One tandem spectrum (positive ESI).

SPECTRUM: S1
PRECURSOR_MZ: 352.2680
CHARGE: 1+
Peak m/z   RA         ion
120.065    10000      C4H10NO3+
87.044     4150       C4H7O2+
102.055    2905       C4H8NO2+
59.049     2416       C3H7O+
74.060     1912       C3H8NO+
117.091    871        C6H13O2+
95.085     833        C7H11+
81.070     478        C6H9+
73.028     437        C3H5O2+
56.049     431        C3H6N+
336.253    403
101.059    357
121.101    352
217.195    340
109.101    338
135.116    322
69.070     284
106.049    278
Assignment: Tentative composition C17H38NO6+. Elutes at 13.8 min.

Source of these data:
Organism: Archangium primigenium
Instrument: Orbitrap Fusion
Sample metadata: method: Orbitrap Fusion
Title: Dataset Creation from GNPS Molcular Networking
Keywords: Archangium
